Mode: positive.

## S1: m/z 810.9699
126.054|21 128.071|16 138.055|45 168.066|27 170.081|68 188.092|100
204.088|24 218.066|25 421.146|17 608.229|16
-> Low-mass fragments fit 170.081 C8H12NO3+, 168.066 C8H10NO3+, 128.071 C6H10NO2+. No formula scored well. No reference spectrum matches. tR 2.6 min.

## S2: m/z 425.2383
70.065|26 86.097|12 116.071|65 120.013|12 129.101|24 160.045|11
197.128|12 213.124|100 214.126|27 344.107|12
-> Composition C20H33N4O6+; not identified further. A better scan would help confirm this. Confidence 0.94. tR 2.9 min.
Peak assignments: 213.124 C10H17N2O3+; 197.128 C10H17N2O2+; 116.071 C5H10NO2+; 86.097 C5H12N+; 70.065 C4H8N+

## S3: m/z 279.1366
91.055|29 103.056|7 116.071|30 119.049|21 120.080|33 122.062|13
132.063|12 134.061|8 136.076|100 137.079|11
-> Low-mass fragments fit 120.080 C8H10N+, 116.071 C5H10NO2+, 91.055 C7H7+. No formula scored well. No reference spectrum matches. tR 0.9 min.

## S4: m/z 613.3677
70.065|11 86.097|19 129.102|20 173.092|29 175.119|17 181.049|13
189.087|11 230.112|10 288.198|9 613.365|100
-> C27H49N8O8+; most likely C27H48N8O8 as [M+H]+. No structure assigned. Class: Polypeptides. A better scan would help confirm this. Confidence 0.88. tR 3.3 min.
Peak assignments: 613.365 C27H49N8O8+ precursor; 230.112 C7H14N6O3+•; 189.087 C7H13N2O4+; 175.119 C6H15N4O2+; 173.092 C7H13N2O3+; 129.102 C6H13N2O+; 86.097 C5H12N+; 70.065 C4H8N+

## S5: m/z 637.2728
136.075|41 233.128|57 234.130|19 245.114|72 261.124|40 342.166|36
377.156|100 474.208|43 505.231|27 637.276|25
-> C29H41N4O12+; most likely C29H40N4O12 as [M+H]+. No structure assigned. Class: Carboxylic acids and derivatives. Confidence 0.74. tR 0.7 min.
Peak assignments: 637.276 C29H41N4O12+ precursor; 505.231 C24H33N4O8+; 474.208 C20H32N3O10+; 377.156 C15H25N2O9+; 342.166 C15H24N3O6+; 261.124 C14H17N2O3+; 245.114 C10H17N2O5+; 233.128 C13H17N2O2+; 136.075 C8H10NO+

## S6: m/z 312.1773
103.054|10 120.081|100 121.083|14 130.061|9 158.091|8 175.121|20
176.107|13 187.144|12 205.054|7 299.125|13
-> Low-mass fragments fit 120.081 C8H10N+, 103.054 C8H7+. No formula scored well. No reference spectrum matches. tR 3.0 min.

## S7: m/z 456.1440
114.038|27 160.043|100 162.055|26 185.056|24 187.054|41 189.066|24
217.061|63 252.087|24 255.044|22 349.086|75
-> Best ion formula, uncertain: C19H26N3O8S+. Confidence 0.65. tR 2.9 min.
Peak assignments: 349.086 C16H17N2O5S+; 255.044 C10H11N2O4S+; 252.087 C12H14NO5+; 217.061 C11H9N2O3+; 189.066 C10H9N2O2+; 185.056 C7H9N2O4+; 162.055 C9H8NO2+; 160.043 C6H10NO2S+; 114.038 C5H8NS+

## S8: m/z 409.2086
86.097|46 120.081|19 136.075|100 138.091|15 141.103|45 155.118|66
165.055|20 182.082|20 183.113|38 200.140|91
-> [M+H]+ of C19H28N4O6; a weak lead is Asn-Leu-Tyr, CC(C)CC(NC(=O)C(N)CC(N)=O)C(=O)NC(Cc1ccc(O)cc1)C(=O)O or something close to it. Class: Polypeptides. Confidence 0.52. tR 2.8 min.
Possible structures for C19H28N4O6 [M+H]+ (probability): Asn-Leu-Tyr, CC(C)CC(NC(=O)C(N)CC(N)=O)C(=O)NC(Cc1ccc(O)cc1)C(=O)O, p=0.42; Asn-Ile-Tyr, CCC(C)C(NC(=O)C(N)CC(N)=O)C(=O)NC(Cc1ccc(O)cc1)C(=O)O, p=0.10; other, p=0.48
Peak assignments: 200.140 C9H18N3O2+; 183.113 C9H15N2O2+; 182.082 C9H12NO3+; 165.055 C9H9O3+; 155.118 C8H15N2O+; 141.103 C7H13N2O+; 138.091 C8H12NO+; 136.075 C8H10NO+; 120.081 C8H10N+; 86.097 C5H12N+

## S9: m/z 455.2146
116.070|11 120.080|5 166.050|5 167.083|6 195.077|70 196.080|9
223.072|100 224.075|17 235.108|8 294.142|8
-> Low-mass fragments fit 120.080 C8H10N+, 116.070 C5H10NO2+. No formula scored well. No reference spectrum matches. tR 2.0 min.

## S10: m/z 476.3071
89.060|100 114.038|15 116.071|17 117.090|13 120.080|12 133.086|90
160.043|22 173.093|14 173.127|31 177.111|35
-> Likely decaethylene glycol, OCCOCCOCCOCCOCCOCCOCCOCCOCCOCCO (C20H42O11, [M+NH4]+). Class: Organooxygen compounds. Confidence 0.81. tR 3.2 min.
Possible structures for C20H42O11 [M+NH4]+ (probability): decaethylene glycol, OCCOCCOCCOCCOCCOCCOCCOCCOCCOCCO, p=0.81; other, p=0.19
Peak assignments: 177.111 C8H17O4+; 133.086 C6H13O3+; 117.090 C6H13O2+; 89.060 C4H9O2+

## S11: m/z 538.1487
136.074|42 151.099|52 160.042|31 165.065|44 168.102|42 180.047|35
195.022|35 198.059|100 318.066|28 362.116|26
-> Best ion formula, uncertain: C23H28N3O10S+. Confidence 0.58. tR 2.6 min.
Peak assignments: 362.116 C17H20N3O4S+; 318.066 C15H14N2O4S+•; 198.059 C9H12NO2S+; 180.047 C9H10NOS+; 168.102 C9H14NO2+; 165.065 C8H9N2O2+; 160.042 C6H10NO2S+; 151.099 C9H13NO+•

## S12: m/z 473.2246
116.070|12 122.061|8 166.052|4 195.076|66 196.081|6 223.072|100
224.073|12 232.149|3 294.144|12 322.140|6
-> Low-mass fragments fit 122.061 C7H8NO+, 116.070 C5H10NO2+. No formula scored well. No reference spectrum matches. tR 1.3 min.

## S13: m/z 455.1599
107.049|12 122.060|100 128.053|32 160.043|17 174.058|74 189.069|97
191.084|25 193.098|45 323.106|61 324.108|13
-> C19H27N4O7S+; most likely C19H26N4O7S as [M+H]+. No structure assigned. Class: Carboxylic acids and derivatives. Confidence 0.82. tR 1.0 min.
Possible structures for C19H26N4O7S [M+H]+ (probability): CC(N)C(=O)NC(C(=O)NC(C(=O)O)C1NC(C(=O)O)C(C)(C)S1)c1ccc(O)cc1 (in silico), p=0.10; other, p=0.90
Peak assignments: 323.106 C15H19N2O4S+; 193.098 C10H13N2O2+; 191.084 C7H15N2O2S+; 174.058 C7H12NO2S+; 160.043 C6H10NO2S+; 128.053 C6H10NS+; 122.060 C7H8NO+; 107.049 C7H7O+

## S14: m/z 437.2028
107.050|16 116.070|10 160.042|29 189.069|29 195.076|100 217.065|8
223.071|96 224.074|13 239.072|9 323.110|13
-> Best ion formula, uncertain: C20H29N4O7+. A better scan would help confirm this. tR 2.5 min.

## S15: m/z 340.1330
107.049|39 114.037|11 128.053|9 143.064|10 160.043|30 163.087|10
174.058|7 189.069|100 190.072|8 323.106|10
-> Tentatively CC1(C)SC(CNC(=O)C(N)c2ccc(O)cc2)NC1C(=O)O (C15H21N3O4S, [M+H]+). Class: Carboxylic acids and derivatives. Confidence 0.63. tR 1.1 min.
Possible structures for C15H21N3O4S [M+H]+ (probability): CC1(C)SC(CNC(=O)C(N)c2ccc(O)cc2)NC1C(=O)O, p=0.63; other, p=0.37
Peak assignments: 323.106 C15H19N2O4S+; 189.069 C7H13N2O2S+; 174.058 C7H12NO2S+; 163.087 C9H11N2O+; 160.043 C6H10NO2S+; 143.064 C6H11N2S+; 128.053 C6H10NS+; 114.037 C5H8NS+; 107.049 C7H7O+

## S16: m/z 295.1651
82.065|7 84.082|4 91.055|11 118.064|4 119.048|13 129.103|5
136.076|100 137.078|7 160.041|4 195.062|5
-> [M+H]+ of C15H22N2O4; a weak lead is H-Leu-Tyr-OH, CC(C)CC(N)C(=O)NC(Cc1ccc(O)cc1)C(=O)O or something close to it. Class: Carboxylic acids and derivatives. A better scan would help confirm this. Confidence 0.55. tR 2.5 min.
Possible structures for C15H22N2O4 [M+H]+ (probability): H-Leu-Tyr-OH, CC(C)CC(N)C(=O)NC(Cc1ccc(O)cc1)C(=O)O, p=0.22; Ile-Tyr, CCC(C)C(N)C(=O)NC(Cc1ccc(O)cc1)C(=O)O, p=0.05; other, p=0.73
Peak assignments: 136.076 C8H10NO+; 129.103 C6H13N2O+; 82.065 C5H8N+

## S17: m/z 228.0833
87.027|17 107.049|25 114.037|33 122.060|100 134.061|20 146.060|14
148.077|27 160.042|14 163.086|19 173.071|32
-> No formula scored well. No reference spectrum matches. tR 0.9 min.

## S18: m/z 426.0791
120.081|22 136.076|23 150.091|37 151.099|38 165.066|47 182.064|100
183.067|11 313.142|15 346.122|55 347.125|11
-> C17H20N3O6S2+; most likely C17H19N3O6S2 as [M+H]+. No structure assigned. Confidence 0.75. tR 3.2 min.
Peak assignments: 346.122 C17H20N3O3S+; 313.142 C17H19N3O3+•; 182.064 C9H12NOS+; 165.066 C8H9N2O2+; 151.099 C9H13NO+•; 150.091 C9H12NO+; 136.076 C8H10NO+; 120.081 C8H10N+

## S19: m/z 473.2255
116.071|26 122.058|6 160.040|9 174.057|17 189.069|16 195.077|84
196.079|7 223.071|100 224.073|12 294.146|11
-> Low-mass fragments fit 116.071 C5H10NO2+. No formula scored well. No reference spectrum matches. tR 1.2 min.

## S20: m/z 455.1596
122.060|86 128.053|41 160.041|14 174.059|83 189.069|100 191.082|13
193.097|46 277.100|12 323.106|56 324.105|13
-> C19H27N4O7S+; most likely C19H26N4O7S as [M+H]+. No structure assigned. Class: Carboxylic acids and derivatives. Confidence 0.82. tR 0.8 min.
Possible structures for C19H26N4O7S [M+H]+ (probability): CC(N)C(=O)NC(C(=O)NC(C(=O)O)C1NC(C(=O)O)C(C)(C)S1)c1ccc(O)cc1 (in silico), p=0.10; other, p=0.90
Peak assignments: 324.105 C17H16N4OS+•; 323.106 C15H19N2O4S+; 277.100 C14H17N2O2S+; 193.097 C10H13N2O2+; 191.082 C10H11N2O2+; 189.069 C7H13N2O2S+; 174.059 C7H12NO2S+; 128.053 C6H10NS+; 122.060 C7H8NO+

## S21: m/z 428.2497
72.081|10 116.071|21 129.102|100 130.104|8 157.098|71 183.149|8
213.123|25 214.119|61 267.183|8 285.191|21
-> [M+H]+ of C19H33N5O6; a weak lead is CC(C)C(NC(=O)CN)C(=O)NCC(=O)NC(C(=O)N1CCCC1C(=O)O)C(C)C or something close to it. Class: Polypeptides. Confidence 0.60. tR 2.8 min.
Possible structures for C19H33N5O6 [M+H]+ (probability): CC(C)C(NC(=O)CN)C(=O)NCC(=O)NC(C(=O)N1CCCC1C(=O)O)C(C)C, p=0.60; other, p=0.40
Peak assignments: 214.119 C9H16N3O3+; 213.123 C10H17N2O3+; 183.149 C10H19N2O+; 157.098 C7H13N2O2+; 129.102 C6H13N2O+; 116.071 C5H10NO2+; 72.081 C4H10N+

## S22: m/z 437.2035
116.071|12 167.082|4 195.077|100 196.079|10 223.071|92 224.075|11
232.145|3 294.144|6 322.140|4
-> Best ion formula, uncertain: C20H29N4O7+. Confidence 0.58. tR 2.7 min.
Peak assignments: 223.071 C10H11N2O4+; 195.077 C9H11N2O3+; 167.082 C8H11N2O2+; 116.071 C5H10NO2+

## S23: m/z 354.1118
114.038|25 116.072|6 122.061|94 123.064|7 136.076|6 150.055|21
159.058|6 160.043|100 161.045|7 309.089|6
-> Best ion formula, uncertain: C15H20N3O5S+. Confidence 0.54. tR 2.7 min.
Peak assignments: 160.043 C6H10NO2S+; 159.058 C6H11N2OS+; 150.055 C8H8NO2+; 136.076 C8H10NO+; 122.061 C7H8NO+; 114.038 C5H8NS+

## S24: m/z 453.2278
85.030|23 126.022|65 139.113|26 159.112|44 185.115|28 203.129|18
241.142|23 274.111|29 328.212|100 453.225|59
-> C19H37N2O8S+; most likely C19H36N2O8S as [M+H]+. No structure assigned. Confidence 0.86. tR 3.1 min.
Possible structures for C19H36N2O8S [M+H]+ (probability): C[N+](C)(C)CC(CC(=O)[O-])OC(=O)CCCCCCCCC(=O)NCCS(=O)(=O)O (in silico), p=0.21; other, p=0.79
Peak assignments: 453.225 C19H37N2O8S+ precursor; 328.212 C17H30NO5+; 274.111 C12H20NO4S+; 203.129 C10H19O4+; 159.112 C7H15N2O2+; 139.113 C9H15O+; 126.022 C2H8NO3S+

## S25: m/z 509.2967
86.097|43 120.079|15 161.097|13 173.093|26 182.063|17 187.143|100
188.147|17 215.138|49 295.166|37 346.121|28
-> C25H41N4O7+; most likely C25H40N4O7 as [M+H]+. No structure assigned. Class: Polypeptides. Confidence 0.83. tR 3.3 min.
Peak assignments: 295.166 C15H23N2O4+; 187.143 C9H19N2O2+; 173.093 C7H13N2O3+; 86.097 C5H12N+

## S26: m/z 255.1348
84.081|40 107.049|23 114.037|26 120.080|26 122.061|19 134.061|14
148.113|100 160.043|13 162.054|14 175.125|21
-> Best ion formula, uncertain: C12H19N2O4+. Confidence 0.65. tR 1.0 min.
Peak assignments: 162.054 C9H8NO2+; 148.113 C10H14N+; 134.061 C8H8NO+; 122.061 C7H8NO+; 107.049 C7H7O+; 84.081 C5H10N+

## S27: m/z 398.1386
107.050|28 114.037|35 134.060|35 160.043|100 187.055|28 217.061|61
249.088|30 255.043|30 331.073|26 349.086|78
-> Best ion formula, uncertain: C17H24N3O6S+. Confidence 0.70. tR 2.8 min.
Possible structures (probability): COC(=O)C(NC(=O)C(N)c1ccc(O)cc1)C1NC(C(=O)O)C(C)(C)S1 as [M+H]+, p=0.30; COC1(NC(=O)Cc2ccccc2O)C(=O)N2C(C(=O)O)C(C)(C)SC21 as [M+NH4]+, p=0.07; COC1(NC(=O)Cc2cccc(O)c2)C(=O)N2C(C(=O)O)C(C)(C)SC21 as [M+NH4]+, p=0.03; COC1(NC(=O)COc2ccccc2)C(=O)N2C(C(=O)O)C(C)(C)SC21 as [M+NH4]+, p=0.03; other, p=0.57
Peak assignments: 349.086 C16H17N2O5S+; 255.043 C10H11N2O4S+; 217.061 C11H9N2O3+; 160.043 C6H10NO2S+; 134.060 C8H8NO+; 114.037 C5H8NS+; 107.050 C7H7O+

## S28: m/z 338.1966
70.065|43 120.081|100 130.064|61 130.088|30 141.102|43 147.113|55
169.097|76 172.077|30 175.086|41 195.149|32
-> Low-mass fragments fit 147.113 C6H15N2O2+, 141.102 C7H13N2O+, 120.081 C8H10N+, 70.065 C4H8N+. No formula scored well. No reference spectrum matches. tR 3.0 min.

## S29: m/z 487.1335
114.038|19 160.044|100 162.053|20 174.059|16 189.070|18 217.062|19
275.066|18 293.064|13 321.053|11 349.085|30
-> Best ion formula, uncertain: C19H27N4O7S2+. Confidence 0.69. tR 2.4 min.
Peak assignments: 174.059 C7H12NO2S+; 160.044 C6H10NO2S+; 114.038 C5H8NS+

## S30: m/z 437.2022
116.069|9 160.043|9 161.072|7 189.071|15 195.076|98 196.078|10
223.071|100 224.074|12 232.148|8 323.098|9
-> Best ion formula, uncertain: C20H29N4O7+. Confidence 0.58. tR 2.5 min.
Peak assignments: 323.098 C13H15N4O6+; 223.071 C10H11N2O4+; 195.076 C9H11N2O3+; 189.071 C15H9+; 161.072 C9H9N2O+

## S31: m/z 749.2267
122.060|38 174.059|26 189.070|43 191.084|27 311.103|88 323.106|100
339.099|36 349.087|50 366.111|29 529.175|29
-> C32H41N6O11S2+; most likely C32H40N6O11S2 as [M+H]+. No structure assigned. Confidence 0.89. tR 3.1 min.
Possible structures for C32H40N6O11S2 [M+H]+ (probability): CC1(C)SC(C(NC(=O)C(NC(=O)C(NC(=O)C(N)c2ccc(O)cc2)C2NC(C(=O)O)C(C)(C)S2)c2ccc(O)cc2)C(=O)O)NC1C(=O)O, p=0.35; CC1(C)SC(CNC(=O)C(NC(=O)C(NC(=O)C(NC(=O)O)c2ccc(O)cc2)C2NC(C(=O)O)C(C)(C)S2)c2ccc(O)cc2)NC1C(=O)O (in silico), p=0.06; CC1(C)SC(CN(C(=O)O)C(=O)C(NC(=O)C(NC(=O)C(N)c2ccc(O)cc2)C2NC(C(=O)O)C(C)(C)S2)c2ccc(O)cc2)NC1C(=O)O (in silico), p=0.03; other, p=0.56
Peak assignments: 174.059 C7H12NO2S+; 122.060 C7H8NO+

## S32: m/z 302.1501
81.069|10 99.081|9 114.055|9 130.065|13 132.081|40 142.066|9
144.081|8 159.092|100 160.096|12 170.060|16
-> Likely trp-pro, NC(Cc1c[nH]c2ccccc12)C(=O)N1CCCC1C(=O)O or a close isomer (C16H19N3O3, [M+H]+). Class: Carboxylic acids and derivatives. Confidence 0.83. tR 3.0 min.
Possible structures for C16H19N3O3 [M+H]+ (probability): trp-pro, NC(Cc1c[nH]c2ccccc12)C(=O)N1CCCC1C(=O)O, p=0.83; other, p=0.17
Peak assignments: 170.060 C11H8NO+; 159.092 C10H11N2+; 144.081 C10H10N+; 142.066 C10H8N+; 132.081 C9H10N+; 130.065 C9H8N+; 114.055 C5H8NO2+; 99.081 C6H11O+; 81.069 C6H9+

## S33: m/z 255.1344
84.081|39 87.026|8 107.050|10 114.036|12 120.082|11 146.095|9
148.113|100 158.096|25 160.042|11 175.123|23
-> Best ion formula, uncertain: C12H19N2O4+. Confidence 0.65. tR 1.1 min.
Peak assignments: 175.123 C11H15N2+; 158.096 C11H12N+; 148.113 C10H14N+; 84.081 C5H10N+

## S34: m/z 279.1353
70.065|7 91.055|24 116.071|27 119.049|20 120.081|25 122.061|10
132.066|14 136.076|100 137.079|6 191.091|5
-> Likely tyrosyl-proline, NC(Cc1ccc(O)cc1)C(=O)N1CCCC1C(=O)O or a close isomer (C14H18N2O4, [M+H]+). Class: Carboxylic acids and derivatives. Confidence 0.83. tR 0.9 min.
Possible structures for C14H18N2O4 [M+H]+ (probability): tyrosyl-proline, NC(Cc1ccc(O)cc1)C(=O)N1CCCC1C(=O)O, p=0.33; NC(Cc1ccccc1)C(=O)N1CC(O)CC1C(=O)O, p=0.04; other, p=0.63
Peak assignments: 136.076 C8H10NO+; 132.066 C5H10NO3+; 122.061 C7H8NO+; 120.081 C8H10N+; 119.049 C8H7O+; 116.071 C5H10NO2+; 91.055 C7H7+; 70.065 C4H8N+

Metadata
Organism or sample type: Acinonyx jubatus
Mass spectrometer: maXis
Sample metadata: health: healthy; treatment: original diet (Special Beef); material: feces; method: C18 positive ESI maXis
Title: SEED - Cheetah diet / liver necrosis study -- data with LC RT shift
Accession: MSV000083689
